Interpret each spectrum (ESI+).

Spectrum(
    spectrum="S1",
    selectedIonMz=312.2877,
    msms={95.0837: (266, "C7H11+"), 97.0994: (78, "C7H13+"), 109.0993: (140, "C8H13+"), 123.1154: (53, "C9H15+ (loss of C10H23NO2)"), 252.2681: (999, "C17H34N+ (loss of C2H4O2)"), 253.2712: 174, 294.2782: (160, "C19H36NO+ (loss of H2O)")}
)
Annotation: Ion formula probably C19H38NO2+. This scan alone may not settle the call. Estimated probability 0.72. Retention time: 677 s.

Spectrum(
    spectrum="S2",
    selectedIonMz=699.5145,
    msms={98.0939: (85, "C6H12N+"), 112.1100: (42, "C7H14N+"), 154.1578: (645, "C10H20N+"), 155.1607: 54, 196.1326: (204, "C11H18NO2+"), 211.1807: (307, "C12H23N2O+"), 237.1604: (46, "C18H21+"), 239.1750: 510, 240.1777: 83, 352.2597: 999, 353.2622: 230, 354.2663: 49, 465.3429: 653, 466.3467: 234, 578.4266: 169, 579.4277: 81}
)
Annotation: Likely formula C39H66N6O5 ([M+H]+, ion C39H67N6O5+). Estimated probability 0.82. Retention time: 696 s.

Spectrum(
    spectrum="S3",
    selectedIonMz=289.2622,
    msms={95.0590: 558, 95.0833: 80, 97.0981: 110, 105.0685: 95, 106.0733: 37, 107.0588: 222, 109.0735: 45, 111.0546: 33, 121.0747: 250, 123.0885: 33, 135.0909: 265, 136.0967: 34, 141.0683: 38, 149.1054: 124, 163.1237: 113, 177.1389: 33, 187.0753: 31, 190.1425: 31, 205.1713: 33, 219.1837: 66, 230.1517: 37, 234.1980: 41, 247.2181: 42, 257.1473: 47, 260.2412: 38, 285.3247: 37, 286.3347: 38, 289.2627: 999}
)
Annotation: Ranked ion formulas (unconfirmed): C19H33N2+ (63% of fragment height). If right, neutral C19H32N2, [M+H]+. Under C19H33N2+: main product ions: 219.1837 C14H23N2+, 177.1389 C11H17N2+, 149.1054 C9H13N2+, 141.0683 C11H9+, 135.0909 C8H11N2+, 121.0747 C7H9N2+, 109.0735 C6H9N2+, 107.0588 C6H7N2+, 105.0685 C8H9+, 95.0833 C7H11+, 95.0590 C5H7N2+. Retention time: 812 s.

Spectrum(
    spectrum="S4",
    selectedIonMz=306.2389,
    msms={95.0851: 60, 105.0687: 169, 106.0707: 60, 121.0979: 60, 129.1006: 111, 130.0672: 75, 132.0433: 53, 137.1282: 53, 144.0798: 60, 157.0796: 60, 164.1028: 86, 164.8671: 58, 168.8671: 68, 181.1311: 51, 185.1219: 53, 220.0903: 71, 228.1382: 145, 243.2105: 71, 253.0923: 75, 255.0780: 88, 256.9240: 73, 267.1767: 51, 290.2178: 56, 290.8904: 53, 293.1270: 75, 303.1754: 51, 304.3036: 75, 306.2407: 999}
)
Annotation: Ion formula C17H33NNaO2+; adduct and structure open. This ion alone may not settle the call. Retention time: 619 s.

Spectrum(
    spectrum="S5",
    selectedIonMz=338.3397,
    msms={95.0836: (317, "C7H11+"), 97.0627: (247, "C6H9O+"), 97.0992: (999, "C7H13+"), 98.1031: 198, 99.0062: 270, 99.1137: 168, 100.0734: (673, "C5H10NO+"), 102.0896: (277, "C5H12NO+"), 107.0842: (304, "C8H11+"), 109.1000: (415, "C8H13+"), 111.0791: (250, "C7H11O+"), 111.1150: (462, "C8H15+"), 114.0904: (317, "C6H12NO+"), 121.0985: (346, "C9H13+"), 122.1040: 213, 125.0968: 200, 125.1314: (218, "C9H17+"), 128.1048: (554, "C7H14NO+"), 129.9847: 210, 135.1159: (223, "C10H15+"), 149.1321: (378, "C11H17+ (loss of C11H27NO)"), 156.1353: (166, "C9H18NO+ (loss of C13H26)"), 163.1488: 326, 165.1617: (198, "C12H21+ (loss of C10H23NO)"), 170.1536: (208, "C10H20NO+ (loss of C12H24)"), 304.3116: 262, 321.3127: (383, "C22H41O+ (loss of NH3)"), 338.3426: (670, "C22H44NO+ precursor")}
)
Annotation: A weak lead: FA 22:1 amide, C22H43NO, [M+H]+. Estimated probability 0.62. Retention time: 851 s.

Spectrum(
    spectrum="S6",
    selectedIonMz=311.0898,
    msms={99.0438: (67, "C5H7O2+"), 103.0527: (104, "C8H7+"), 105.0315: (92, "C7H5O+"), 115.0529: (683, "C9H7+ (loss of C9H8O5)"), 117.0686: (64, "C9H9+ (loss of C9H6O5)"), 131.0468: (73, "C9H7O+ (loss of C9H8O4)"), 143.0473: (201, "C10H7O+ (loss of C8H8O4)"), 178.0786: 68, 179.1377: 73, 187.0397: 295, 188.0429: 117, 190.0744: 135, 191.0853: (999, "C15H11+ (loss of C3H4O5)"), 191.1084: 64, 192.0892: 262, 193.0996: (95, "C15H13+ (loss of C3H2O5)"), 202.0788: 147, 203.0838: (518, "C16H11+ (loss of C2H4O5)"), 204.0885: 200, 205.1008: (122, "C16H13+ (loss of C2H2O5)"), 207.0840: 55, 219.0802: (904, "C16H11O+ (loss of C2H4O4)"), 220.0838: 235, 221.0977: 112, 231.0753: 71, 247.0760: 62, 265.0870: 181, 275.2730: 64}
)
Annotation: Ion formula probably C18H15O5+. This scan alone may not settle the call. Estimated probability 0.76. Retention time: 613 s.

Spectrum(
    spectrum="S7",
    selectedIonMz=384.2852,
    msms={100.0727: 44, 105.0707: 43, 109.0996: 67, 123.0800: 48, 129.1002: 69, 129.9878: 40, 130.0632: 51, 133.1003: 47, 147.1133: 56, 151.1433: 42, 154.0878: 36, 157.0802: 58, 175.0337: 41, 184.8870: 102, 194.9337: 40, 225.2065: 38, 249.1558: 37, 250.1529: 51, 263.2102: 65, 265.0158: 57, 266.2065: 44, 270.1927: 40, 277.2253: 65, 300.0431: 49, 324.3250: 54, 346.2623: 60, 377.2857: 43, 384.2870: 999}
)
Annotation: Ion formula C23H39NNaO2+; adduct and structure open. This ion alone may not settle the call. Retention time: 704 s.

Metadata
Organism or sample type: Xenorhabdus
Acquired on: impact
Study design: UPLC-HRMS screen of 30 entomopathogenic bacterial strains of the genera Xenorhabdus and Photorhabdus. Culture extracts of each strain were measured alongside blanks and medium controls to compare their metabolite profiles.
Preparation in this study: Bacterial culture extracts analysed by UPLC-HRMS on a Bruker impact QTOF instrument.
Title: Xenorhabdus Photorhabdus GoetheUni
MassIVE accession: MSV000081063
